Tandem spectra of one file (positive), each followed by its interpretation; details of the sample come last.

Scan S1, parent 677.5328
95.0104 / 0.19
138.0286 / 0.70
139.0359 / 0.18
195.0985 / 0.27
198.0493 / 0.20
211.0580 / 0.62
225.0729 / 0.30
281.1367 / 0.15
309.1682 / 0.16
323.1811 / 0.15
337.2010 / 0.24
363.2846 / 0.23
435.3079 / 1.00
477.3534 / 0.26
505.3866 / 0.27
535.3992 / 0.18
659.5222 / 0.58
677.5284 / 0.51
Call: Neutral losses: H2O to 659.5222. RT 16.9 min.

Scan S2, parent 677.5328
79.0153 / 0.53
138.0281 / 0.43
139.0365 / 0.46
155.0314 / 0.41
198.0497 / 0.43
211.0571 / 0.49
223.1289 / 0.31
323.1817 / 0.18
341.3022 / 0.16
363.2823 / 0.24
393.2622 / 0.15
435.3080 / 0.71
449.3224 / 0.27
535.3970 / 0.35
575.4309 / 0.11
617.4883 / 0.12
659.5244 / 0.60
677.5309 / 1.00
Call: Unknown. RT 16.9 min.

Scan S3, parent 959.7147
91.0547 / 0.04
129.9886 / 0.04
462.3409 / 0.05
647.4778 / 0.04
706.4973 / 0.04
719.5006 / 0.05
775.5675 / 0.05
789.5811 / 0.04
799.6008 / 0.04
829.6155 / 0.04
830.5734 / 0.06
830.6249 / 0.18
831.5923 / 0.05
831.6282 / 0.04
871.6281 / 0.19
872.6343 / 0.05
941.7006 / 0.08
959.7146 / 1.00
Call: Neutral losses: H2O to 941.7006. Small ions: 91.0547 C7H7+. Often a marker: 91.0547 (benzyl or tropylium); isomers are possible. RT 16.9 min.

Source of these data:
Organism: Austrobuxus carunculatus
Preparation in this study: Fruit extracted with ethyl acetate; Agilent 6540 Q-TOF LC-MS/MS, DDA, positive ionisation.
Extract: ethyl acetate
Material: fruit
Method: Agilent 6540 Q-TOF, DDA, positive mode
Study: Austrobuxus carunculatus submission
